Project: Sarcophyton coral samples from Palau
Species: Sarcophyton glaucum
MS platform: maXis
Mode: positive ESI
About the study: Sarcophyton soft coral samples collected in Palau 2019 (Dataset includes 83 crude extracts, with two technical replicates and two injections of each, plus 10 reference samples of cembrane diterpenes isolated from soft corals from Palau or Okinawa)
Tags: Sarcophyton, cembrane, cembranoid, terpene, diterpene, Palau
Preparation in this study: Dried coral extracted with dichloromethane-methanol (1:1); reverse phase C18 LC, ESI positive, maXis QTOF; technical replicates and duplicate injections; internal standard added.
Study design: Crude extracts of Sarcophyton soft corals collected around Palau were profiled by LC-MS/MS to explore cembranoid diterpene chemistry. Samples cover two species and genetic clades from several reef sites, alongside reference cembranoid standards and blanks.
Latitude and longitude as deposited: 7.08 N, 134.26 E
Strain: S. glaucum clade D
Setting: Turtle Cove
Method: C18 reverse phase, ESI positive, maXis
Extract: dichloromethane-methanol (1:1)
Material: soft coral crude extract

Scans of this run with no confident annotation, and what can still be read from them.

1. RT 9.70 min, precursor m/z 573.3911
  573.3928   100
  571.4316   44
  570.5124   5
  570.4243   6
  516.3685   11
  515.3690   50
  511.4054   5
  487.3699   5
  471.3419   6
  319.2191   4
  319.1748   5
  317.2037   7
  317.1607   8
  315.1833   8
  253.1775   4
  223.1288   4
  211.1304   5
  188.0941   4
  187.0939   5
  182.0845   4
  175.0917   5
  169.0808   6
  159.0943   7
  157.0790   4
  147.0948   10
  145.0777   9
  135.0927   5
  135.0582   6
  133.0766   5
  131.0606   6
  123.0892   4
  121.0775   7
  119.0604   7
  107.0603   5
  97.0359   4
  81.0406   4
Small ions: 119.0604 C7H7N2+, 107.0603 C6H7N2+.

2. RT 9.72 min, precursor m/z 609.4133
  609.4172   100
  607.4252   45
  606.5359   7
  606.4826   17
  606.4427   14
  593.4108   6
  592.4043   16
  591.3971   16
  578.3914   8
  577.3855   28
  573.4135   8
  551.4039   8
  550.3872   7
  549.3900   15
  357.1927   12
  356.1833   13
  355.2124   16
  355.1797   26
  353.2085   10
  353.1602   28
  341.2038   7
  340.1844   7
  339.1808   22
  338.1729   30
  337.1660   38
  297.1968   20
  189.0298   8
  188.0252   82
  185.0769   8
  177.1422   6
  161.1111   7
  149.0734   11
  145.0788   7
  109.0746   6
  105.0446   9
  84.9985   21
Mass differences fit CH4O to 577.3855, C2H4O2 to 549.3900. Small ions: 105.0446 C6H5N2+.

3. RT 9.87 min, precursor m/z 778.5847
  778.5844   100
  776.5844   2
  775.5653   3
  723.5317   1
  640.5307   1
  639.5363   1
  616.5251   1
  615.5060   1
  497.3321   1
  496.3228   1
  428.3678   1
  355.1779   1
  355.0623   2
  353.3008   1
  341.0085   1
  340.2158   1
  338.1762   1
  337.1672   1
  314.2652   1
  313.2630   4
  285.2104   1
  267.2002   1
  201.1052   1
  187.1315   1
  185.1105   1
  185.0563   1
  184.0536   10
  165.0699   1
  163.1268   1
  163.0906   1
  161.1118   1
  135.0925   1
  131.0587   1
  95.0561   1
Ion formula probably C43H81NNaO9+. This ion alone may not settle the call.

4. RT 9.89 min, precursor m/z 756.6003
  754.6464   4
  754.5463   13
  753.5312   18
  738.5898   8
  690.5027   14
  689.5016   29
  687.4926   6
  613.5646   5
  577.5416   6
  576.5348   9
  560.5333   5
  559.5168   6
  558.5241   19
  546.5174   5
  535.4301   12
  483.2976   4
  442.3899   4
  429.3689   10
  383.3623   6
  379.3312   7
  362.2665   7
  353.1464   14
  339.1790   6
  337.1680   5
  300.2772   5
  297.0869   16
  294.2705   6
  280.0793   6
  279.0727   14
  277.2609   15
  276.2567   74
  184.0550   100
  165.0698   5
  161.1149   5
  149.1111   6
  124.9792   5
Ion formula probably C43H82NO9+. A better scan would help confirm this. Some main peaks are unassigned, so the spectrum may be mixed.

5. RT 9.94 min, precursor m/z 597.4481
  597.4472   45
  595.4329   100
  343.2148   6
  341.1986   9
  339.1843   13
Ranked ion formulas (unconfirmed): C33H61N2O7+ 0.65. If right, neutral C33H60N2O7, [M+H]+.

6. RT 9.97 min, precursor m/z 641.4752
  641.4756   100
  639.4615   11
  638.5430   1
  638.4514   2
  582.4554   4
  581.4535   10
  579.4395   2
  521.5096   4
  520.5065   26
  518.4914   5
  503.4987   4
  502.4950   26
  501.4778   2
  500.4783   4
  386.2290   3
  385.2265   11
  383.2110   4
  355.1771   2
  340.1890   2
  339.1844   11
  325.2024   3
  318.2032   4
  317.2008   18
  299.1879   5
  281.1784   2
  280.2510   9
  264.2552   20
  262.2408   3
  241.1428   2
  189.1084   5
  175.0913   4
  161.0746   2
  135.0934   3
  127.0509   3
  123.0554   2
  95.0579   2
Mass differences fit C2H4O2 to 581.4535. Small ions: 123.0554 C6H7N2O+.

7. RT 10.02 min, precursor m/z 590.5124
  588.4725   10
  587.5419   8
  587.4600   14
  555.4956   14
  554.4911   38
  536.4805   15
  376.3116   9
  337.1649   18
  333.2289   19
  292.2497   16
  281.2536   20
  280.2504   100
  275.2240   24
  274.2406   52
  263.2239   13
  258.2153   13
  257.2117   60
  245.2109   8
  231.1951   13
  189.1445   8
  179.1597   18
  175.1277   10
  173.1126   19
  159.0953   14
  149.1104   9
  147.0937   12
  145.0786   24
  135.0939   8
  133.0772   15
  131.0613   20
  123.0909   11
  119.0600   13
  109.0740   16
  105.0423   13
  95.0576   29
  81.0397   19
Mass differences fit 2 H2O to 554.4911, 3 H2O to 536.4805. Small ions: 119.0600 C7H7N2+.

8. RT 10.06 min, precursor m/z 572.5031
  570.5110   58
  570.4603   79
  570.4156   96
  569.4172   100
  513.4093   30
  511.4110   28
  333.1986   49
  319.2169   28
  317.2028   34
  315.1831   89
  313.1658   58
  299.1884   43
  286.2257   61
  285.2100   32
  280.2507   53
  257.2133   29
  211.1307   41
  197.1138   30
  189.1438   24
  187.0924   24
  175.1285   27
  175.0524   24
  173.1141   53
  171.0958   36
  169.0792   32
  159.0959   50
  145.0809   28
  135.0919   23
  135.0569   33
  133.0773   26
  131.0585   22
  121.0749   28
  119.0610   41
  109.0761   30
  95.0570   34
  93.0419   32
Small ions: 135.0919 C8H11N2+, 109.0761 C6H9N2+.

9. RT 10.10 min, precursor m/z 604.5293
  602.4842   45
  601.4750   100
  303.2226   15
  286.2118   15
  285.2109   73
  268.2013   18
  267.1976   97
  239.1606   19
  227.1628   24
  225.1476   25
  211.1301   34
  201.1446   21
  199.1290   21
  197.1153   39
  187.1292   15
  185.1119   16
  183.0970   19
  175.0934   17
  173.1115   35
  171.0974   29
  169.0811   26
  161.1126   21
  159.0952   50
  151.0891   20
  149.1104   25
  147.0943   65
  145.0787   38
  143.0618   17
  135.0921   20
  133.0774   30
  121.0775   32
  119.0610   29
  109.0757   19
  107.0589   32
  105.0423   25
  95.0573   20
Small ions: 135.0921 C8H11N2+, 119.0610 C7H7N2+, 109.0757 C6H9N2+.

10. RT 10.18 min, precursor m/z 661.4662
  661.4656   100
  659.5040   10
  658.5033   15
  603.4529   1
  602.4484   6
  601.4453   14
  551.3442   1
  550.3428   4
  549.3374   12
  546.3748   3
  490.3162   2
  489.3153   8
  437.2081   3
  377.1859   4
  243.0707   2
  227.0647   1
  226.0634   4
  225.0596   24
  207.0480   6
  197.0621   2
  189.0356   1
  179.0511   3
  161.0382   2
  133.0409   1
Ion formula probably C37H66NaO8+.

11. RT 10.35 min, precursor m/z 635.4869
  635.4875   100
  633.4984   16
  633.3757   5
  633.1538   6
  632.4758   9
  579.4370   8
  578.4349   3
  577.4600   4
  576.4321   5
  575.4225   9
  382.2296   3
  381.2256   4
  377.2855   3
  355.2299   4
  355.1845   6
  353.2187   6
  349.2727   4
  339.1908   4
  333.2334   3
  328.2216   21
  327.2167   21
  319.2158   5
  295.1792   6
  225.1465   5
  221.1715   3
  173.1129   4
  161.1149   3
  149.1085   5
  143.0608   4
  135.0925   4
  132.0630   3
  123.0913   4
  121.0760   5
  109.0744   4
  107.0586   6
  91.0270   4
Small ions: 143.0608 C9H7N2+, 123.0913 C7H11N2+.

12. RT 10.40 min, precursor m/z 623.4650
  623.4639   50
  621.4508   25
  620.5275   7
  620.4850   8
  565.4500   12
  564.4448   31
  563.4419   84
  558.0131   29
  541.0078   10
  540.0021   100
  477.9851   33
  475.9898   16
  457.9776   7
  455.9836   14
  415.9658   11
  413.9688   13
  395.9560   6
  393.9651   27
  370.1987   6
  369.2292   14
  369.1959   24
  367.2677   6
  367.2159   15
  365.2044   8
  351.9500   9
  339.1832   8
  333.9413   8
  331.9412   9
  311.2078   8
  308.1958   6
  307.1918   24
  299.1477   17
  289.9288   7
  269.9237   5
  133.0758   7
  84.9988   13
Mass differences fit C2H4O2 to 563.4419.

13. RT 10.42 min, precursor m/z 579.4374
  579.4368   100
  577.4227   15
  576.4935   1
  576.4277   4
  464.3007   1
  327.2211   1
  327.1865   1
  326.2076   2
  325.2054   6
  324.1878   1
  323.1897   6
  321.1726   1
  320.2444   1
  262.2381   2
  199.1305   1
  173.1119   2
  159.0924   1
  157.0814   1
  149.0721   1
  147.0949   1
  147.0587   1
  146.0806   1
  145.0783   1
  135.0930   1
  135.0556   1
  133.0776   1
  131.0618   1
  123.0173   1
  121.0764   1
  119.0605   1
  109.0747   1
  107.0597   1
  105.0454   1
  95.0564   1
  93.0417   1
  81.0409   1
Small ions: 119.0605 C7H7N2+.

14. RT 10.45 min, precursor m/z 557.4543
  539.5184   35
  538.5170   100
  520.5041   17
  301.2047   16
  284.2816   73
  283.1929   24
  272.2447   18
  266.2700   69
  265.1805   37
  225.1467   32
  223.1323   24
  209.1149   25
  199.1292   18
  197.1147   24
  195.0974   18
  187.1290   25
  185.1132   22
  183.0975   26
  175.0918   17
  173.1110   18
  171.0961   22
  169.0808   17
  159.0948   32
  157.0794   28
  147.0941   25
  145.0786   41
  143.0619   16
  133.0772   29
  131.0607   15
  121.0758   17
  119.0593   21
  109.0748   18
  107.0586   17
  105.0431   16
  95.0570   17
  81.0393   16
Unknown.

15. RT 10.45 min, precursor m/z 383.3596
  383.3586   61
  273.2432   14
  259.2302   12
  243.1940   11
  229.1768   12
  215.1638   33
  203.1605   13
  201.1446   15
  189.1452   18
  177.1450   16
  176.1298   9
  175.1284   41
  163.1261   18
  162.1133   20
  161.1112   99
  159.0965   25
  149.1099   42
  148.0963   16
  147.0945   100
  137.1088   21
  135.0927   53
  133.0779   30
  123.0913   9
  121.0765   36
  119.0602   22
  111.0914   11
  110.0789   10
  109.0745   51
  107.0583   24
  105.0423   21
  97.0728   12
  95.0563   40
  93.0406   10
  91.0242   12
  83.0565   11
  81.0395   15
Small ions: 123.0913 C7H11N2+, 119.0602 C7H7N2+, 111.0914 C6H11N2+.

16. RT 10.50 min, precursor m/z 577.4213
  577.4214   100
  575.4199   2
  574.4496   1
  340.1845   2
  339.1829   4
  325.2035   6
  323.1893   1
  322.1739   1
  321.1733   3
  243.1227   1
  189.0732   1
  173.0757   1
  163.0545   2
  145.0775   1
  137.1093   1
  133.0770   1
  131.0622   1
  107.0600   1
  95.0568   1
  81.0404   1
Small ions: 163.0545 C13H7+, 107.0600 C6H7N2+.
